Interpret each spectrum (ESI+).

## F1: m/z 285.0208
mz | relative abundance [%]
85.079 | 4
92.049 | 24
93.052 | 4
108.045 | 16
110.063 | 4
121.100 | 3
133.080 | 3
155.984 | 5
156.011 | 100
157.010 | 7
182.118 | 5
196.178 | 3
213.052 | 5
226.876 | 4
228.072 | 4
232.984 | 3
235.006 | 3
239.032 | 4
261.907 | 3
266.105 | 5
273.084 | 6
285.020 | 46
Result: [M+H]+ of C10H9ClN4O2S; probably Sulfaclozine, Nc1ccc(S(=O)(=O)Nc2cncc(Cl)n2)cc1 or a near isomer. Class: Benzene and substituted derivatives. A better scan would help confirm this. Confidence 0.77. RT = 2.5 min.
Peak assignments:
m/z 92.049 C6H6N+
m/z 108.045 C6H6NO+
m/z 155.984 C6H3ClNO2+
m/z 156.011 C6H6NO2S+
m/z 285.020 C10H10ClN4O2S+ precursor
Possible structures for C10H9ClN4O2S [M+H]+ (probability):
0.30 Sulfaclozine, Nc1ccc(S(=O)(=O)Nc2cncc(Cl)n2)cc1
0.30 Sulfachloropyridazine, Nc1ccc(S(=O)(=O)Nc2ccc(Cl)nn2)cc1
0.03 sulfachlorpyrazine, Nc1ccc(S(=O)(=O)Nc2cnc(Cl)cn2)cc1
0.37 not listed

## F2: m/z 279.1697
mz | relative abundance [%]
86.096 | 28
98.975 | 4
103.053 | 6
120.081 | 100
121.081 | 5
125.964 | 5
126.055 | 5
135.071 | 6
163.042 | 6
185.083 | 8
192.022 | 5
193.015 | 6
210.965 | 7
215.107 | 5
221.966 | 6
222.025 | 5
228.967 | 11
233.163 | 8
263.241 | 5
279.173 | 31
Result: Ion C15H23N2O3+, likely [M+H]+ of C15H22N2O3; structure open. A better scan would help confirm this. Confidence 0.76. RT = 2.5 min.
Peak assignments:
m/z 86.096 C5H12N+
m/z 103.053 C8H7+
m/z 120.081 C8H10N+
m/z 126.055 C6H8NO2+
m/z 215.107 C14H15O2+
m/z 233.163 C14H21N2O+
m/z 279.173 C15H23N2O3+ precursor

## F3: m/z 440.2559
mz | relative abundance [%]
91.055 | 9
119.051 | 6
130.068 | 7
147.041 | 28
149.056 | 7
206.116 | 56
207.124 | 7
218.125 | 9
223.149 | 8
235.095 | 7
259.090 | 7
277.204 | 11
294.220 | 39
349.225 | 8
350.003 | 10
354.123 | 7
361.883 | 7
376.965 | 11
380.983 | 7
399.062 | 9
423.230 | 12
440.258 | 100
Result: Ion C25H34N3O4+, likely [M+H]+ of C25H33N3O4; structure open. Confidence 0.82. RT = 2.5 min.
Peak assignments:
m/z 91.055 C7H7+
m/z 147.041 C4H7N2O4+
m/z 149.056 C4H9N2O4+
m/z 206.116 C12H16NO2+
m/z 223.149 C17H19+
m/z 294.220 C21H28N+
m/z 423.230 C25H31N2O4+
m/z 440.258 C25H34N3O4+ precursor
Possible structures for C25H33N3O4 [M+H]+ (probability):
0.13 O=C(C=Cc1ccc(O)cc1)NCCCCNCCCNC(=O)CCc1ccc(O)cc1 (in silico)
0.04 O=C(C=Cc1ccc(O)cc1)NCCCNCCCCNC(=O)CCc1ccc(O)cc1 (in silico)
0.83 not listed

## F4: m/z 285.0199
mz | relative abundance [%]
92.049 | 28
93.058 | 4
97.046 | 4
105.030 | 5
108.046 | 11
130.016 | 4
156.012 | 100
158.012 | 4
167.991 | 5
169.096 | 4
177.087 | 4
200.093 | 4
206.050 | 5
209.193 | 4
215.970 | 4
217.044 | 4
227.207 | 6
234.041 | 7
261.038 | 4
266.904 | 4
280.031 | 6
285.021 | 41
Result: [M+H]+ of C10H9ClN4O2S; best candidate, uncertain: Sulfachloropyridazine, Nc1ccc(S(=O)(=O)Nc2ccc(Cl)nn2)cc1. Class: Benzene and substituted derivatives. Confidence 0.56. RT = 2.6 min.
Peak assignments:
m/z 92.049 C6H6N+
m/z 156.012 C6H6NO2S+
m/z 285.021 C10H10ClN4O2S+ precursor
Possible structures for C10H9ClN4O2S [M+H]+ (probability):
0.56 Sulfachloropyridazine, Nc1ccc(S(=O)(=O)Nc2ccc(Cl)nn2)cc1
0.36 Sulfaclozine, Nc1ccc(S(=O)(=O)Nc2cncc(Cl)n2)cc1
0.03 sulfachlorpyrazine, Nc1ccc(S(=O)(=O)Nc2cnc(Cl)cn2)cc1
0.05 not listed

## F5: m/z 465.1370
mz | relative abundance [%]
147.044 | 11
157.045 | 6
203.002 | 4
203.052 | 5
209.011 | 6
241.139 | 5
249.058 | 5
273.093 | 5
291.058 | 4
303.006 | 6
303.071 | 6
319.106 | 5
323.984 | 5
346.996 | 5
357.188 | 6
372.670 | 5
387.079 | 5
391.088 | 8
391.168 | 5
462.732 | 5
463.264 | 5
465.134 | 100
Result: Best ion formula, uncertain: C20H26NaO11+. A better scan would help confirm this. RT = 2.6 min

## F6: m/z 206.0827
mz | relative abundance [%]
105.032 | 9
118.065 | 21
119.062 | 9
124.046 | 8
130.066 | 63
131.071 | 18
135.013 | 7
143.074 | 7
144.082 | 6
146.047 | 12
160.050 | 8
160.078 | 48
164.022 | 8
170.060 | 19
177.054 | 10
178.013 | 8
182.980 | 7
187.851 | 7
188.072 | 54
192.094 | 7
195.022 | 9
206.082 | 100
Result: [M+H]+ of C11H11NO3, probably Indolelactic acid, O=C(O)C(O)Cc1c[nH]c2ccccc12. RT = 2.6 min

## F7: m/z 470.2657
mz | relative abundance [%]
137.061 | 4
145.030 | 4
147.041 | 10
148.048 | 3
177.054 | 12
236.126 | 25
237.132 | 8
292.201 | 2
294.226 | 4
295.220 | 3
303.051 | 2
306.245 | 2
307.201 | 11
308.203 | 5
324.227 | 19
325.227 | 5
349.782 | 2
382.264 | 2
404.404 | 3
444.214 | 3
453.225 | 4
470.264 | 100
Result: Ion C26H36N3O5+, likely [M+H]+ of C26H35N3O5; structure open. A better scan would help confirm this. Confidence 0.71. RT = 2.7 min.
Peak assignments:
m/z 137.061 C8H9O2+
m/z 145.030 C9H5O2+
m/z 147.041 C4H7N2O4+
m/z 177.054 C10H9O3+
m/z 292.201 C16H26N3O2+
m/z 306.245 C19H32NO2+
m/z 307.201 C17H27N2O3+
m/z 324.227 C17H30N3O3+
m/z 325.227 C21H29N2O+
m/z 470.264 C26H36N3O5+ precursor

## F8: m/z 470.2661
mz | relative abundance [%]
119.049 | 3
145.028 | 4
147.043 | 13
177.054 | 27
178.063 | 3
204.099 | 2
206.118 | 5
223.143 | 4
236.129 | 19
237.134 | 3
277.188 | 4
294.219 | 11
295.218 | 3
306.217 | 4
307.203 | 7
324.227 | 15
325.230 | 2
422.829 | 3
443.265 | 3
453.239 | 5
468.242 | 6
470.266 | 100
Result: Ion C26H36N3O5+, likely [M+H]+ of C26H35N3O5; structure open. A better scan would help confirm this. Confidence 0.72. RT = 2.7 min.
Peak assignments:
m/z 119.049 C8H7O+
m/z 145.028 C9H5O2+
m/z 147.043 C9H7O2+
m/z 177.054 C10H9O3+
m/z 206.118 C12H16NO2+
m/z 223.143 C12H19N2O2+
m/z 236.129 C13H18NO3+
m/z 294.219 C16H28N3O2+
m/z 295.218 C20H27N2+
m/z 306.217 C17H28N3O2+
m/z 307.203 C17H27N2O3+
m/z 324.227 C17H30N3O3+
m/z 453.239 C26H33N2O5+
m/z 470.266 C26H36N3O5+ precursor

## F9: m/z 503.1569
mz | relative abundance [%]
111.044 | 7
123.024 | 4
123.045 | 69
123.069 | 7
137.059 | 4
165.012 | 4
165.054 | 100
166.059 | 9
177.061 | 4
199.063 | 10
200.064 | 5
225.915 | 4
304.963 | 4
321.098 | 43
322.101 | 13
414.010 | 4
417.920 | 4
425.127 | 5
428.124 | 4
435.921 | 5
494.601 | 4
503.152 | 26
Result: Best ion formula, uncertain: C25H27O11+. Confidence 0.89. RT = 2.7 min.
Peak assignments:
m/z 111.044 C6H7O2+
m/z 123.045 C7H7O2+
m/z 137.059 C8H9O2+
m/z 165.054 C9H9O3+
m/z 321.098 C16H17O7+
m/z 425.127 C23H21O8+
m/z 503.152 C25H27O11+ precursor

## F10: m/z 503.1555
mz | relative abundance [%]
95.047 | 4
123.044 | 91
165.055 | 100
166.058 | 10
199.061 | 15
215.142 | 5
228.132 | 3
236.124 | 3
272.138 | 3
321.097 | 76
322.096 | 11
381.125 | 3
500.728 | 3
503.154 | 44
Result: Best ion formula, uncertain: C25H27O11+. Confidence 0.89. RT = 2.8 min.
Peak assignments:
m/z 123.044 C7H7O2+
m/z 165.055 C9H9O3+
m/z 199.061 C9H11O5+
m/z 215.142 C15H19O+
m/z 321.097 C16H17O7+
m/z 503.154 C25H27O11+ precursor

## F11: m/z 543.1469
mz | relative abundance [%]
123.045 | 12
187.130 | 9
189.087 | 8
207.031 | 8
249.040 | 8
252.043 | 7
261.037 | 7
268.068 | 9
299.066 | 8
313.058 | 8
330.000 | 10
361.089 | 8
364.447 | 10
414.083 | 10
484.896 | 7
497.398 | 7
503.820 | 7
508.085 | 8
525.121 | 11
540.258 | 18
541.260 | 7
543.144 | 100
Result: Best ion formula, uncertain: C25H28NaO12+. RT = 2.8 min

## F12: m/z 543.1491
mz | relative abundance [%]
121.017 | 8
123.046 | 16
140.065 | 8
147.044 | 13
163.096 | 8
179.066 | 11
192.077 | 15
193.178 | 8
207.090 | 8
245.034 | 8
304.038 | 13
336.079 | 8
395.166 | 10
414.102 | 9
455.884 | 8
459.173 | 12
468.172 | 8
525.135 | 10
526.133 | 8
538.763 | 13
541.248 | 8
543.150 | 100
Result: Best ion formula, uncertain: C25H28NaO12+. A better scan would help confirm this. RT = 2.8 min

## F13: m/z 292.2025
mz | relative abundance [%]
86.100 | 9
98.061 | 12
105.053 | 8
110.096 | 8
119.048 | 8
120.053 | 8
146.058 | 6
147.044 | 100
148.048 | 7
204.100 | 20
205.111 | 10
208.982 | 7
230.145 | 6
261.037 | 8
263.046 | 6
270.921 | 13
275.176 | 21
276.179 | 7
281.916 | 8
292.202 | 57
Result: Ion C16H26N3O2+, likely [M+H]+ of C16H25N3O2; structure open. Confidence 0.75. RT = 2.8 min.
Peak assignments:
m/z 98.061 C5H8NO+
m/z 110.096 C7H12N+
m/z 147.044 C9H7O2+
m/z 275.176 C16H23N2O2+
m/z 292.202 C16H26N3O2+ precursor
Possible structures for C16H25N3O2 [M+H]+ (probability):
0.25 p-Coumaroyl spermidine, NCCCNCCCCNC(=O)C=Cc1ccc(O)cc1
0.08 NCCCCNCCCNC(=O)C=Cc1ccc(O)cc1 (in silico)
0.67 not listed

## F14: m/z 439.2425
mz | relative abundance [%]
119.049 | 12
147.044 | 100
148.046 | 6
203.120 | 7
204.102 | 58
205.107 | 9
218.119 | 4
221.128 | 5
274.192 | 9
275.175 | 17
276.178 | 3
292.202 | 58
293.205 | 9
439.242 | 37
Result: [M+H]+ of C25H31N3O4; probably Dicoumaroyl Spermidine, O=C(C=Cc1ccc(O)cc1)NCCCCNCCCNC(=O)C=Cc1ccc(O)cc1 or a near isomer. The selected precursor is its M+1 isotope peak. Confidence 0.72. RT = 2.8 min

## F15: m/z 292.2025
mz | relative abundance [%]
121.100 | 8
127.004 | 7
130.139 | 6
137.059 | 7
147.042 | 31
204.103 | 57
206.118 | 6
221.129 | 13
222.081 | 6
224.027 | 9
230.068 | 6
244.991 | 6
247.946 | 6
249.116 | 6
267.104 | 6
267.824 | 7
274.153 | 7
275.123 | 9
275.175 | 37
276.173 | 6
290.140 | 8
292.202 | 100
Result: Ion C16H26N3O2+, likely [M+H]+ of C16H25N3O2; structure open. Confidence 0.80. RT = 2.8 min.
Peak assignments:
m/z 121.100 C9H13+
m/z 204.103 C12H14NO2+
m/z 206.118 C12H16NO2+
m/z 221.129 C12H17N2O2+
m/z 275.175 C16H23N2O2+
m/z 276.173 C15H22N3O2+
m/z 292.202 C16H26N3O2+ precursor
Possible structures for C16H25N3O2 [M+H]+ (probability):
0.06 NCCCCNCCCNC(=O)C=Cc1cccc(O)c1 (in silico)
0.05 NCCCCNCCCNC(=O)C=Cc1ccc(O)cc1 (in silico)
0.03 CC(=O)c1cccc(C(=O)NCCCNCCCCN)c1 (in silico)
0.86 not listed

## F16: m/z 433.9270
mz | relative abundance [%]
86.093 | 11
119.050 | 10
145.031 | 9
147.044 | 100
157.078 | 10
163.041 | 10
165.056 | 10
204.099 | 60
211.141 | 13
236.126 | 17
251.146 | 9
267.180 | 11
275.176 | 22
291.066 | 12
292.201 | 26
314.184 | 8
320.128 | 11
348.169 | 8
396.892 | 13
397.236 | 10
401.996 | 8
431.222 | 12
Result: Best ion formula, uncertain: C16H9BrN3O3S2+. Much of the strong signal is not assigned to this ion. RT = 2.8 min

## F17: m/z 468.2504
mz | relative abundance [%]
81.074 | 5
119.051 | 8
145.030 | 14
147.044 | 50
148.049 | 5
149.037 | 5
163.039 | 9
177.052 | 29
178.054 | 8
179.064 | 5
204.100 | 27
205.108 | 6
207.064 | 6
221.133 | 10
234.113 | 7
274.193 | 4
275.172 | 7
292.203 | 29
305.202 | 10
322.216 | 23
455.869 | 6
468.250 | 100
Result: Tentatively COc1cc(C=CC(=O)NCCCCNCCCNC(=O)C=Cc2ccc(O)cc2)ccc1O or a related isomer (C26H33N3O5, [M+H]+). Confidence 0.51. RT = 2.8 min.
Peak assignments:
m/z 147.044 C9H7O2+
m/z 163.039 C9H7O3+
m/z 177.052 C5H9N2O5+
m/z 205.108 C9H17O5+
m/z 207.064 C11H11O4+
m/z 221.133 C17H17+
m/z 234.113 C13H16NO3+
m/z 292.203 C16H26N3O2+
m/z 305.202 C21H25N2+
m/z 322.216 C22H28NO+
m/z 468.250 C26H34N3O5+ precursor
Possible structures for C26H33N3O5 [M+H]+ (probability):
0.18 COc1cc(C=CC(=O)NCCCCNCCCNC(=O)C=Cc2ccc(O)cc2)ccc1O
0.15 COc1cc(C=CC(=O)N(CCCCN)CCCNC(=O)C=Cc2ccc(O)cc2)ccc1O
0.09 COc1cc(C=CC(=O)NCCCNCCCCNC(=O)C=Cc2ccc(O)cc2)ccc1O
0.07 COc1cc(C=CC(=O)NCCCCN(CCCN)C(=O)C=Cc2ccc(O)cc2)ccc1O
0.06 COc1cc(C=CC(=O)NCCCN(CCCCN)C(=O)C=Cc2ccc(O)cc2)ccc1O
0.45 not listed

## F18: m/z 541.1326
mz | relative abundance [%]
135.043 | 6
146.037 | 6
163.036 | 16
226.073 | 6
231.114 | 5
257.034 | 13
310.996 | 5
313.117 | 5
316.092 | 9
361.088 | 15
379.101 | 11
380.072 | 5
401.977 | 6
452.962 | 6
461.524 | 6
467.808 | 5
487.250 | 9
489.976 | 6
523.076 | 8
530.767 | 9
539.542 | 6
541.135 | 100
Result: Composition C25H26NaO12+; not identified further. RT = 2.8 min

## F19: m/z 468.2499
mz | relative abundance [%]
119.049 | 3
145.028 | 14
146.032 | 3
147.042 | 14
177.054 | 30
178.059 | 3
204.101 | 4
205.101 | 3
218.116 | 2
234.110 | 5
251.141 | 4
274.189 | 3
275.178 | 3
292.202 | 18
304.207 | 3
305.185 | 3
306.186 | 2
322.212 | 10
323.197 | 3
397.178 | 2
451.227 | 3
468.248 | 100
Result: Tentatively COc1cc(C=CC(=O)NCCCCN(CCCN)C(=O)C=Cc2ccc(O)cc2)ccc1O or a related isomer (C26H33N3O5, [M+H]+). Confidence 0.52. RT = 2.8 min.
Peak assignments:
m/z 119.049 C8H7O+
m/z 145.028 C9H5O2+
m/z 177.054 C10H9O3+
m/z 204.101 C12H14NO2+
m/z 205.101 C16H13+
m/z 218.116 C13H16NO2+
m/z 234.110 C8H16N3O5+
m/z 275.178 C21H23+
m/z 292.202 C16H26N3O2+
m/z 304.207 C22H26N+
m/z 305.185 C17H25N2O3+
m/z 306.186 C21H24NO+
m/z 322.212 C17H28N3O3+
m/z 323.197 C17H27N2O4+
m/z 468.248 C26H34N3O5+ precursor
Possible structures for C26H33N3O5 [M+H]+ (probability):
0.11 COc1cc(C=CC(=O)NCCCCN(CCCN)C(=O)C=Cc2ccc(O)cc2)ccc1O
0.11 COc1cc(C=CC(=O)NCCCCNCCCNC(=O)C=Cc2ccc(O)cc2)ccc1O
0.10 COc1cc(C=CC(=O)N(CCCCN)CCCNC(=O)C=Cc2ccc(O)cc2)ccc1O
0.05 COc1cc(C=CC(=O)NCCCNCCCCNC(=O)C=Cc2ccc(O)cc2)ccc1O
0.63 not listed

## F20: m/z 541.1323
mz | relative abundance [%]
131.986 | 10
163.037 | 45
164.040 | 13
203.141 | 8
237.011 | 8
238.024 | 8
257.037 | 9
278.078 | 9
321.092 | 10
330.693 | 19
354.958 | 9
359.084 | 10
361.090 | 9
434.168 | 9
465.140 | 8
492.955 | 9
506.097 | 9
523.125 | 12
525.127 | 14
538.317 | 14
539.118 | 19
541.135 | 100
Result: Best ion formula, uncertain: C25H26NaO12+. RT = 2.9 min

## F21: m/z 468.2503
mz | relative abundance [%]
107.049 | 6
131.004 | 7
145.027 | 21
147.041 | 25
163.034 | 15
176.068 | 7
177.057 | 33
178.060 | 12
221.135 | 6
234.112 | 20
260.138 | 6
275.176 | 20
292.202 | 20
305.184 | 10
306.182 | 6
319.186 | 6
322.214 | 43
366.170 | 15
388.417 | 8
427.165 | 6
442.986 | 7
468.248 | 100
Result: Tentatively COc1cc(C=CC(=O)NCCCNCCCCNC(=O)C=Cc2ccc(O)cc2)ccc1O or a related isomer (C26H33N3O5, [M+H]+). Confidence 0.51. RT = 2.9 min.
Peak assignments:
m/z 107.049 C7H7O+
m/z 147.041 C4H7N2O4+
m/z 163.034 C4H7N2O5+
m/z 234.112 C13H16NO3+
m/z 260.138 C14H18N3O2+
m/z 275.176 C16H23N2O2+
m/z 292.202 C16H26N3O2+
m/z 305.184 C17H25N2O3+
m/z 306.182 C16H24N3O3+
m/z 322.214 C17H28N3O3+
m/z 366.170 C22H24NO4+
m/z 468.248 C26H34N3O5+ precursor
Possible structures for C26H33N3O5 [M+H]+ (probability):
0.09 COc1cc(C=CC(=O)NCCCNCCCCNC(=O)C=Cc2ccc(O)cc2)ccc1O
0.09 COc1cc(C=CC(=O)NCCCN(CCCCN)C(=O)C=Cc2ccc(O)cc2)ccc1O
0.06 COc1cc(C=CC(=O)N(CCCN)CCCCNC(=O)C=Cc2ccc(O)cc2)ccc1O
0.05 COc1cc(C=CC(=O)NCCCCN(CCCN)C(=O)C=Cc2ccc(O)cc2)ccc1O
0.71 not listed

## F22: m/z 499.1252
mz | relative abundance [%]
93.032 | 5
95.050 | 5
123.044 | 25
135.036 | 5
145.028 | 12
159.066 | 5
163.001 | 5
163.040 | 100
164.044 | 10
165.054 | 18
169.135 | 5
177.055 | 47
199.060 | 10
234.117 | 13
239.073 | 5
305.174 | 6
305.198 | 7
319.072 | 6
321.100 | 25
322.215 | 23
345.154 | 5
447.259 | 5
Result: Best ion formula, uncertain: C25H23O11+. Confidence 0.55. RT = 2.9 min.
Peak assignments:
m/z 93.032 C6H5O+
m/z 95.050 C6H7O+
m/z 123.044 C7H7O2+
m/z 145.028 C9H5O2+
m/z 159.066 C7H11O4+
m/z 163.040 C9H7O3+
m/z 165.054 C9H9O3+
m/z 177.055 C10H9O3+
m/z 199.060 C9H11O5+

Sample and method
Organism or sample type: Homo sapiens
Mass spectrometer: impact
Run details: extract: ethanol-water (9:1); clinical group: healthy; time: day 24; material: feces; method: C18 reverse phase, ESI positive, Maxis Impact HD
Study: Malawi Legume Study
Keywords: Stool, metabolomics
